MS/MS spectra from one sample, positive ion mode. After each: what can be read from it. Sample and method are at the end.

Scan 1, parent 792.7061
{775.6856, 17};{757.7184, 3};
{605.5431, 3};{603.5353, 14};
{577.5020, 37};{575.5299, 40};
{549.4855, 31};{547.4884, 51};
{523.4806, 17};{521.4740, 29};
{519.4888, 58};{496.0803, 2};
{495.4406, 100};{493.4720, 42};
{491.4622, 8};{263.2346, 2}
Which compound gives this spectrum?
Best ion formula, uncertain: C49H94NO6+. tR 26.6 min.

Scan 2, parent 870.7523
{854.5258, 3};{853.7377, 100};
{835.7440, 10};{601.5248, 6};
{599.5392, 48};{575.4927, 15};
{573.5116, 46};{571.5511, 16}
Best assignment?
Best ion formula, uncertain: C55H100NO6+. Estimated probability 0.82. tR 26.6 min.
Annotated peaks: m/z 599.5392 C40H71O3+; m/z 575.4927 C36H65NO4+•; m/z 573.5116 C37H67NO3+•

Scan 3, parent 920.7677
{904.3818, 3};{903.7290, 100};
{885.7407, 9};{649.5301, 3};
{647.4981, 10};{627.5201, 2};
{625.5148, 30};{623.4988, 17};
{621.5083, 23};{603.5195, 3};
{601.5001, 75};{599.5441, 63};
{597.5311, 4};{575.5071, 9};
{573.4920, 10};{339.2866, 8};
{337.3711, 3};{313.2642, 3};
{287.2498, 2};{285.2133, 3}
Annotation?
Best ion formula, uncertain: C59H102NO6+. A better scan would help confirm this. tR 26.7 min.

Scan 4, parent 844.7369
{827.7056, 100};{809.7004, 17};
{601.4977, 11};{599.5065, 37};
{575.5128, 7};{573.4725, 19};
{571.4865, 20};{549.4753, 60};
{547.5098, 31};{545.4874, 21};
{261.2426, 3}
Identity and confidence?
Ion formula C53H98NO6+; adduct and structure open. tR 26.7 min.

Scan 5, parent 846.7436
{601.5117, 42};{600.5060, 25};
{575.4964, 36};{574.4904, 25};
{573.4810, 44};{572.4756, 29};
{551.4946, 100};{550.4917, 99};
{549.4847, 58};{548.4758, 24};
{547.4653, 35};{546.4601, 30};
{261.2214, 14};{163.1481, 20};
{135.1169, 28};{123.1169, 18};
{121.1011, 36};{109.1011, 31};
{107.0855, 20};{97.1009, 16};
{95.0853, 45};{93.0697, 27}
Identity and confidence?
Ion formula C53H98NO6+; adduct and structure open. What was isolated is the M+2 isotope of that ion. tR 26.7 min.

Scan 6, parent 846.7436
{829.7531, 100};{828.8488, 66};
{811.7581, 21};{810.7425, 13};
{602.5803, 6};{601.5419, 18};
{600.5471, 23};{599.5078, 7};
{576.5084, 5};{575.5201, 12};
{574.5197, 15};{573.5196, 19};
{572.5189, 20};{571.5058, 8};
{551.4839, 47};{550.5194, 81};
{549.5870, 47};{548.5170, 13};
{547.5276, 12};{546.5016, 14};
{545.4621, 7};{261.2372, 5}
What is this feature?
Ion formula C53H98NO6+; adduct and structure open. What was isolated is the M+2 isotope of that ion. tR 26.7 min.

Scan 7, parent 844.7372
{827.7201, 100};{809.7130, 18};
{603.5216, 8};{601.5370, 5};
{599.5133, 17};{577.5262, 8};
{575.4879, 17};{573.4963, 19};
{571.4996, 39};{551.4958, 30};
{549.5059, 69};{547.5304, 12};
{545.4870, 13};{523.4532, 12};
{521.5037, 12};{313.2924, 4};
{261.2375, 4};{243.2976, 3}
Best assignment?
Ion formula C53H98NO6+; adduct and structure open. A better scan would help confirm this. tR 26.8 min.

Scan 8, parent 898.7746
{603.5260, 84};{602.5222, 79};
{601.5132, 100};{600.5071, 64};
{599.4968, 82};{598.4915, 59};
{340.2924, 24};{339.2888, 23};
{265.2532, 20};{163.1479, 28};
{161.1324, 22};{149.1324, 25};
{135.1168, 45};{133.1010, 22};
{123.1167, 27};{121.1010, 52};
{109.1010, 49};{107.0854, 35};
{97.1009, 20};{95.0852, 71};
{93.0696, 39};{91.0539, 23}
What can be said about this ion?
Ion formula C57H102NO6+; adduct and structure open. Likely class: Glycerolipids. What was isolated is the M+2 isotope of that ion. Estimated probability 0.98. tR 26.9 min.

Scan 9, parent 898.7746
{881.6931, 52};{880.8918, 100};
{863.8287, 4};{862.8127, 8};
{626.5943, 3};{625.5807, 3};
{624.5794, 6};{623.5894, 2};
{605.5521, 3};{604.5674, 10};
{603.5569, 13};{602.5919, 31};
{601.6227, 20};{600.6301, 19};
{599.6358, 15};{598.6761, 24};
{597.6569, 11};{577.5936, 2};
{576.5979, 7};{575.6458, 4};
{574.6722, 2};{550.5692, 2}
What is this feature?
Ion formula C57H102NO6+; adduct and structure open. What was isolated is the M+2 isotope of that ion. tR 26.9 min.

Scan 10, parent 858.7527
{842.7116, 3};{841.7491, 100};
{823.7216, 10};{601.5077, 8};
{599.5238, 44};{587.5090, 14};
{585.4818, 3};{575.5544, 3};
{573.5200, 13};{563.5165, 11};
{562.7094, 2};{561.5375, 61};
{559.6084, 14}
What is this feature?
Ion formula C54H100NO6+; adduct and structure open. Likely class: Glycerolipids. A better scan would help confirm this. Estimated probability 0.91. tR 26.9 min.
Annotated peaks: m/z 841.7491 C54H99NO5+•; m/z 599.5238 C36H71O6+

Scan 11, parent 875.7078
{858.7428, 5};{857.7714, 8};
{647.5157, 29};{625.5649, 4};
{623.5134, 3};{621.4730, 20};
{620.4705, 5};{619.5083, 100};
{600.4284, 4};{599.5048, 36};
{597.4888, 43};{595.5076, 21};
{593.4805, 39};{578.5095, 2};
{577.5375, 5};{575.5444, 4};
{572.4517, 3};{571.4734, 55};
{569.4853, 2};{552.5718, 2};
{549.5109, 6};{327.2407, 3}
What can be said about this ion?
C55H96NaO6+; most likely C55H96O6 as [M+Na]+. No structure assigned. A better scan would help confirm this. Estimated probability 0.89. tR 26.9 min.
Annotated peaks: m/z 619.5083 C42H67O3+; m/z 599.5048 C39H67O4+; m/z 597.4888 C39H65O4+; m/z 571.4734 C37H63O4+

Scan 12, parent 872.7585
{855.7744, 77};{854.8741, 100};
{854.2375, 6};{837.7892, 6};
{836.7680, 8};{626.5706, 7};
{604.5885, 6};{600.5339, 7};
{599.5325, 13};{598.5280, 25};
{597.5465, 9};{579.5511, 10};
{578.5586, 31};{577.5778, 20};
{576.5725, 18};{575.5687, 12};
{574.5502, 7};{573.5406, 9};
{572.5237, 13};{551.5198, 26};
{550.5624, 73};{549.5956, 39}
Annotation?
Ion formula C55H100NO6+; adduct and structure open. What was isolated is the M+2 isotope of that ion. tR 26.9 min.

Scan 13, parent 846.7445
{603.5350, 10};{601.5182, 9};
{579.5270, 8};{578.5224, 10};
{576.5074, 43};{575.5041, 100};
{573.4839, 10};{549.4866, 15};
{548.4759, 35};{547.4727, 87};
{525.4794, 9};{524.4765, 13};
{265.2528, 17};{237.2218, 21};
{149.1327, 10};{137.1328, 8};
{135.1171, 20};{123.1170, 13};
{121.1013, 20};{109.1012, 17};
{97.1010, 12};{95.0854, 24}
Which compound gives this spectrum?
Best ion formula, uncertain: C53H98NO6+. tR 26.9 min.

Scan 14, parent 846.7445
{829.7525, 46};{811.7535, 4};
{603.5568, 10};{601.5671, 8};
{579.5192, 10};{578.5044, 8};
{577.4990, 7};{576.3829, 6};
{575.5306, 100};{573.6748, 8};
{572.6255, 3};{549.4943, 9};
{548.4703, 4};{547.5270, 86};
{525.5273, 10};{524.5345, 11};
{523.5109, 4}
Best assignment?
Ion formula C53H98NO6+; adduct and structure open. What was isolated is the M+2 isotope of that ion. tR 26.9 min.

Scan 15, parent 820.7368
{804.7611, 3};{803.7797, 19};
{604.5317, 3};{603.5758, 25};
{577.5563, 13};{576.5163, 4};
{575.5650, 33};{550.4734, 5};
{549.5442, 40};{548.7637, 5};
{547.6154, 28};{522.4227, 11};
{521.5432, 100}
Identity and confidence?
Ion formula C51H98NO6+; adduct and structure open. A better scan would help confirm this. tR 27.0 min.

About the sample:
Organism: Homo sapiens
Extract: modified Folch chloroform/methanol
Material: plasma
Method: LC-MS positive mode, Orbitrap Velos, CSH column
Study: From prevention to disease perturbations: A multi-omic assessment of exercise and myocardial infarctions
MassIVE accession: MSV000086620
